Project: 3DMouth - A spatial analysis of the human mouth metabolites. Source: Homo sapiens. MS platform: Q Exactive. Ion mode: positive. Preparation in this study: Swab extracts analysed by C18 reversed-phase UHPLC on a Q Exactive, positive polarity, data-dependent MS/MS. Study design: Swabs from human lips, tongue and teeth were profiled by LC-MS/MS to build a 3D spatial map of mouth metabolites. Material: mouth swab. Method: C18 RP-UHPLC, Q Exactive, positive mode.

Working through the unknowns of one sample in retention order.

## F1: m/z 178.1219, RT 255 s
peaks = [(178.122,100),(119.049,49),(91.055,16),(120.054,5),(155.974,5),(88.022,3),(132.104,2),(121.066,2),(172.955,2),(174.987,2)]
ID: Composition C11H16NO+; not identified further. This scan alone may not settle the call. Confidence 0.96.
Peak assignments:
  91.055: C7H7+ loss of C4H9NO
  119.049: C8H7O+ loss of C3H9N
  121.066: C8H9O+ loss of C3H7N
  178.122: precursor

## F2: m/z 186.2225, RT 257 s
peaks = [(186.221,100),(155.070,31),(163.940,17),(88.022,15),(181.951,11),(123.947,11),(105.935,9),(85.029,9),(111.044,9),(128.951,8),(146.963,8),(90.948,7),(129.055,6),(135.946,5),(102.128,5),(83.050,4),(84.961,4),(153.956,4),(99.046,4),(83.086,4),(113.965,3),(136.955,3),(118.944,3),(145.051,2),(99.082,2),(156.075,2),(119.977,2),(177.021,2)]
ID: Best ion formula, uncertain: C12H28N+. Possibly formed in the source.

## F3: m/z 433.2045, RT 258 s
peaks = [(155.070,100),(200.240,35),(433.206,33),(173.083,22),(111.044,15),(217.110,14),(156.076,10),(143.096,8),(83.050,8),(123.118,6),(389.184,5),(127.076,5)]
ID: [M+H]+ of C20H32O10; a weak lead is 1,4,7,14,17,20-hexaoxacyclohexacosane-8,13,21,26-tetrone, O=C1CCCCC(=O)OCCOCCOC(=O)CCCCC(=O)OCCOCCO1 or something close to it. Confidence 0.52.
Structure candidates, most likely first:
  1,4,7,14,17,20-hexaoxacyclohexacosane-8,13,21,26-tetrone, O=C1CCCCC(=O)OCCOCCOC(=O)CCCCC(=O)OCCOCCO1 as [M+H]+, p=38%
  O=C(O)CCCCC(=O)OCCOCCOCCOCCOC(=O)CCCCC(=O)O as [M+H-H2O]+, p=3%
  not listed, p=59%
Peak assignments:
  83.050: C5H7O+
  111.044: C6H7O2+
  123.118: C9H15+
  127.076: C7H11O2+
  155.070: C8H11O3+
  173.083: C8H13O4+
  389.184: C18H29O9+ loss of C2H4O
  433.206: precursor

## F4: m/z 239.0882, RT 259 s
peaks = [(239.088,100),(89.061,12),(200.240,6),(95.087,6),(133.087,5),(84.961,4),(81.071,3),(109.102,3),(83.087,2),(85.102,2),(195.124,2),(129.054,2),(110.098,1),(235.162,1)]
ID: Likely formula C10H16O5 ([M+Na]+, ion C10H16NaO5+). This scan alone may not settle the call. Confidence 0.71.
Peak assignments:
  81.071: C6H9+
  83.087: C6H11+
  85.102: C6H13+
  89.061: C4H9O2+
  95.087: C7H11+
  109.102: C8H13+
  133.087: C6H13O3+
  239.088: precursor

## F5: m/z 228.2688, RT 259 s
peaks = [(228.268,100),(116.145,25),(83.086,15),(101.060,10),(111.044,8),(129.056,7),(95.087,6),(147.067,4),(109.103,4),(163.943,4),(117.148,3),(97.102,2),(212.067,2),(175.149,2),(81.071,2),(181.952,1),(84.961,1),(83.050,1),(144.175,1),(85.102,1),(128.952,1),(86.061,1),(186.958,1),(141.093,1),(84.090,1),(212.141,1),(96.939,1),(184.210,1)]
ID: Composition C15H34N+; not identified further.

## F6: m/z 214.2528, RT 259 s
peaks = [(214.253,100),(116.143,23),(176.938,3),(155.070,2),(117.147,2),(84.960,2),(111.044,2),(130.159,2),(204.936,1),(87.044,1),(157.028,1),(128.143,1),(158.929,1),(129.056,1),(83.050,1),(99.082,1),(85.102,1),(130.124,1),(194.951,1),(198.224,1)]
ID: Best ion formula, uncertain: C14H32N+. This scan alone may not settle the call. Confidence 0.83.
Peak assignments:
  116.143: C7H18N+ loss of C7H14
  128.143: C8H18N+ loss of C6H14
  130.159: C8H20N+ loss of C6H12
  214.253: precursor

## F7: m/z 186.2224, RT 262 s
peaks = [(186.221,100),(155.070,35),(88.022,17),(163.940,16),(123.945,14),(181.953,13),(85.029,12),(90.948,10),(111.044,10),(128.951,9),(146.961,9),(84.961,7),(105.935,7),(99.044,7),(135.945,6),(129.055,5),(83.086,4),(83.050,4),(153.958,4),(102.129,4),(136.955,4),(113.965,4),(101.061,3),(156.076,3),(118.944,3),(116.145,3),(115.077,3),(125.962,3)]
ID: Small ions: 116.145 C7H18N+, 102.129 C6H16N+.

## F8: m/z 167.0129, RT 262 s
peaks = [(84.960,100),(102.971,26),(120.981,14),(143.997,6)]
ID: Likely inorganic or metal-containing ion. Confidence 0.80.

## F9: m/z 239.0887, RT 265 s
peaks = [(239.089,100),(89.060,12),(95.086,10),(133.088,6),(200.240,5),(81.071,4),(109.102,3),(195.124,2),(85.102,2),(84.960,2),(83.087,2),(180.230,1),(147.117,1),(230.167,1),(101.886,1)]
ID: Likely formula C10H16O5 ([M+Na]+, ion C10H16NaO5+). This scan alone may not settle the call. Confidence 0.75.
Peak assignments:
  81.071: C6H9+
  83.087: C6H11+
  85.102: C6H13+
  89.060: C4H9O2+
  95.086: C7H11+
  109.102: C8H13+
  133.088: C6H13O3+
  239.089: precursor

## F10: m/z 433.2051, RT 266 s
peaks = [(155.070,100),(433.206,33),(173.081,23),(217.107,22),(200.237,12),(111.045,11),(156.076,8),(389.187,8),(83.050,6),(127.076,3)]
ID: [M+H]+ of C20H32O10; best candidate, uncertain: 1,4,7,14,17,20-hexaoxacyclohexacosane-8,13,21,26-tetrone, O=C1CCCCC(=O)OCCOCCOC(=O)CCCCC(=O)OCCOCCO1. Likely class: Carboxylic acids and derivatives. Confidence 0.65.
Structure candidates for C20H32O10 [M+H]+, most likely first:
  1,4,7,14,17,20-hexaoxacyclohexacosane-8,13,21,26-tetrone, O=C1CCCCC(=O)OCCOCCOC(=O)CCCCC(=O)OCCOCCO1, p=65%
  not listed, p=35%
Peak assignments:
  83.050: C5H7O+
  111.045: C6H7O2+
  155.070: C8H11O3+
  173.081: C8H13O4+
  217.107: C10H17O5+
  433.206: precursor

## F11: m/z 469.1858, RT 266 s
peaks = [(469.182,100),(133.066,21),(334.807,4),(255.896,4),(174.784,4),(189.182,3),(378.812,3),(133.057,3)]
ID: Best ion formula, uncertain: C24H30NaO8+. This scan alone may not settle the call.

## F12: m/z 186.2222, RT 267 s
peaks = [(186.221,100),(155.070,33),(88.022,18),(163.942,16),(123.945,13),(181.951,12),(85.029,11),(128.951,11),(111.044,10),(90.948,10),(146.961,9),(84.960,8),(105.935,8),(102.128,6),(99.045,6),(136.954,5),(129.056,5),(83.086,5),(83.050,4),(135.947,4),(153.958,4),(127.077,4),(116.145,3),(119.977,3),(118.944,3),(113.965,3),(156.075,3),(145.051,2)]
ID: Best ion formula, uncertain: C12H28N+. Possibly formed in the source. Much of the strong signal is not assigned to this ion.

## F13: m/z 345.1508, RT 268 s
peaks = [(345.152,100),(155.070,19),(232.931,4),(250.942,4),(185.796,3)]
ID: Best ion formula, uncertain: C16H25O8+. This scan alone may not settle the call. Confidence 0.70.
Peak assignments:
  155.070: C8H11O3+
  345.152: precursor

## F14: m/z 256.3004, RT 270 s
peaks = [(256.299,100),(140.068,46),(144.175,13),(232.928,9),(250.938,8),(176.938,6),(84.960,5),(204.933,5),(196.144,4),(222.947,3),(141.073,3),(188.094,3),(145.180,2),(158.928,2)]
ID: Best ion formula, uncertain: C17H38N+. The call may need more than this one scan.

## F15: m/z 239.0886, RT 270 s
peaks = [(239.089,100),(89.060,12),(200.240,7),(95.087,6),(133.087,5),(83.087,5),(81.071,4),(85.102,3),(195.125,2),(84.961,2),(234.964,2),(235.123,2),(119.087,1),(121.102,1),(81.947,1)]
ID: Likely formula C10H16O5 ([M+Na]+, ion C10H16NaO5+). This scan alone may not settle the call. Confidence 0.73.
Peak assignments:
  81.071: C6H9+
  83.087: C6H11+
  85.102: C6H13+
  89.060: C4H9O2+
  95.087: C7H11+
  119.087: C9H11+
  121.102: C9H13+
  133.087: C6H13O3+
  239.089: precursor
